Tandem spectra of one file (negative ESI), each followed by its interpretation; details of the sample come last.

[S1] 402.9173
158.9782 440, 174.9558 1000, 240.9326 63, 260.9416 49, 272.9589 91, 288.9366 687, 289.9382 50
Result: Likely inorganic or metal-containing ion. (p = 0.80). CE 25.

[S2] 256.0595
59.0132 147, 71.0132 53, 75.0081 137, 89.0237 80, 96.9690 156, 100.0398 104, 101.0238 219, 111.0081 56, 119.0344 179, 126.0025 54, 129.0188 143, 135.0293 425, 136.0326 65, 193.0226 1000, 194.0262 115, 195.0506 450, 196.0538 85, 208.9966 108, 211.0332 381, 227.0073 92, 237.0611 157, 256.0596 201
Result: Tentative formulas, best first: C7H15NO7P-, score 0.58. If C7H15NO7P-: fragment formulas: 129.0188 C5H5O4-, 119.0344 C4H7O4-, 111.0081 C5H3O3-, 101.0238 C4H5O3-, 100.0398 C4H6NO2-, 96.9690 H2O4P-, 89.0237 C3H5O3-, 75.0081 C2H3O3-, 71.0132 C3H3O2-, 59.0132 C2H3O2-. CE 20.

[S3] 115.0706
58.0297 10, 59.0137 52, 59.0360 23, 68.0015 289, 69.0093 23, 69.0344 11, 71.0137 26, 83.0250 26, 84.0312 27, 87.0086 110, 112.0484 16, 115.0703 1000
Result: Not annotated. CE 40.

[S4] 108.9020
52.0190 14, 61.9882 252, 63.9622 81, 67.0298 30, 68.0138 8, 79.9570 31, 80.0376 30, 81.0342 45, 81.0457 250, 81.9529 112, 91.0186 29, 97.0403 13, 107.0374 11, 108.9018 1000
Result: No confident match or formula. CE 30.

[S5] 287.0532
111.0199 1000 [C4H3N2O2- loss of C6H8O6]
Result: Ion formula probably C10H11N2O8-. (p = 0.58). CE 15.

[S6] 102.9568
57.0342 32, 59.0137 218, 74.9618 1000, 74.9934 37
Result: Losses from the precursor: CO to 74.9618. CE 30.

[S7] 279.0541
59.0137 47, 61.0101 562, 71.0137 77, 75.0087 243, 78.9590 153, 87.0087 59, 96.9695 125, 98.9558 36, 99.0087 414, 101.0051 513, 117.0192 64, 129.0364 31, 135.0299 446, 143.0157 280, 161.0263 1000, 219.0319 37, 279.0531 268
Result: Low-mass fragments fit 99.0087 C4H3O3-, 87.0087 C3H3O3-, 75.0087 C2H3O3-, 71.0137 C3H3O2-. CE 40.

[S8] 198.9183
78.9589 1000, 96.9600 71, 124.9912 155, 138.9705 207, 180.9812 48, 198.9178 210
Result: Likely inorganic or metal-containing ion. (p = 0.80). CE 15.

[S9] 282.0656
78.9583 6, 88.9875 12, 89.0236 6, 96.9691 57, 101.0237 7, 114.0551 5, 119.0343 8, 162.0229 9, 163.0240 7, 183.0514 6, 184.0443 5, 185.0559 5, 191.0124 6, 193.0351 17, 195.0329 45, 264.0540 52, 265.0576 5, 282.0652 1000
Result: Losses from the precursor: H2O to 264.0540. Low-mass fragments fit 89.0236 C3H5O3-. CE 10.

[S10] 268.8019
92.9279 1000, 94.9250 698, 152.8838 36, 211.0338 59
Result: Likely inorganic or metal-containing ion. (p = 0.80). CE 30.

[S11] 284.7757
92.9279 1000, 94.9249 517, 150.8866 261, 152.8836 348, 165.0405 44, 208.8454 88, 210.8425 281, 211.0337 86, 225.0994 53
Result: Likely inorganic or metal-containing ion. (p = 0.80). CE 15.

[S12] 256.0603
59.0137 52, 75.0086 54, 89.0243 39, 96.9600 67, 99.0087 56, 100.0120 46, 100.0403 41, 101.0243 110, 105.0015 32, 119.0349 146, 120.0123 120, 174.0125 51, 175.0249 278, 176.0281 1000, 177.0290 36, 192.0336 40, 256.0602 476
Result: Tentative formulas, best first: C14H10NO4-, score 0.25. Low-mass fragments fit 101.0243 C4H5O3-, 99.0087 C4H3O3-, 75.0086 C2H3O3-, 59.0137 C2H3O2-. CE 15.

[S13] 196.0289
124.0074 32 [C2H6NO3S- loss of C3H4O2], 152.0024 35 [C3H6NO4S- loss of C2H4O], 154.0624 5, 196.0286 1000 [C5H10NO5S- (precursor)]
Result: Likely formula C5H11NO5S ([M-H]-, ion C5H10NO5S-). (p = 0.73). CE 15.

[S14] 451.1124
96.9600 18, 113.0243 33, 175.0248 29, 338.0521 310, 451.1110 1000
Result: Tentative formulas, best first: C19H23N4O5S2-, score 0.22. Low-mass fragments fit 113.0243 C5H5O3-. CE 15.

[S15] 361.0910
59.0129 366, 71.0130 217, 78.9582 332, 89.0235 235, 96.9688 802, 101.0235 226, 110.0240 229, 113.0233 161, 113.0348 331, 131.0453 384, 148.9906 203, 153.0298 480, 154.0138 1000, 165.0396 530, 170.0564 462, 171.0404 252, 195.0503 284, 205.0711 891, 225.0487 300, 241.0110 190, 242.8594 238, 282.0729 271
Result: Low-mass fragments fit 171.0404 C6H7N2O4-, 170.0564 C6H8N3O3-, 113.0348 C4H5N2O2-, 89.0235 C3H5O3-, 71.0130 C3H3O2-, 59.0129 C2H3O2-. Commonly read as 89.0235 (lactate), though other structures fit. CE 30.

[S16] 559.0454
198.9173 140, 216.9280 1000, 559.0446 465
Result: Likely inorganic or metal-containing ion. (p = 0.80). CE 10.

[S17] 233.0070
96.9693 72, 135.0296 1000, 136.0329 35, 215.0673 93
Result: Tentative formulas, best first: C4H10O9P-, score 0.66. The first would be C4H11O9P as [M-H]-. If C4H10O9P-: main product ions: 135.0296 C4H7O5-, 96.9693 H2O4P-. Losses from the precursor: H3PO4 to 135.0296. CE 10.

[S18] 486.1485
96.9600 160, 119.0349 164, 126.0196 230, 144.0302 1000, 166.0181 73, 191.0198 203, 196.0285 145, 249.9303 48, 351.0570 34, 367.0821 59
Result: Tentative formulas, best first: C21H28NO10S-, score 0.11. Low-mass fragments fit 126.0196 C5H4NO3-. CE 20.

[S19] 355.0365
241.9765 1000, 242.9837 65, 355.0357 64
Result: Likely inorganic or metal-containing ion. (p = 0.80). CE 20.

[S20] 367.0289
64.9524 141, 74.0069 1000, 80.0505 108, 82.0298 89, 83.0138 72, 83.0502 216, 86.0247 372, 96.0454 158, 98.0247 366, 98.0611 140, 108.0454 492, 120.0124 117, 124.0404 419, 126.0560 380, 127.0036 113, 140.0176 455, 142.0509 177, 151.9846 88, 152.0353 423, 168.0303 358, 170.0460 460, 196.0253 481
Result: Tentative formulas, best first: C11H15N2O8S2-, score 0.12. Low-mass fragments fit 142.0509 C6H8NO3-, 127.0036 C5H3O4-, 98.0247 C4H4NO2-, 86.0247 C3H4NO2-, 83.0138 C4H3O2-, 82.0298 C4H4NO-, 80.0505 C5H6N-. CE 40.

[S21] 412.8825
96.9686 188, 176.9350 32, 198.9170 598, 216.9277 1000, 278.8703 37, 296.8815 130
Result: Likely inorganic or metal-containing ion. (p = 0.80). CE 30.

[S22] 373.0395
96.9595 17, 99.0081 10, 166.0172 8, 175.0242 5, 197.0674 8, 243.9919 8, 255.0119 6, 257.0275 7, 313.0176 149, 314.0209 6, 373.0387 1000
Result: Tentative formulas, best first: C10H17N2O9S2-, score 0.39. Losses from the precursor: C2H4O2 to 313.0176. CE 20.

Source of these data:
Organism listed for the study: Homo sapiens
Dataset: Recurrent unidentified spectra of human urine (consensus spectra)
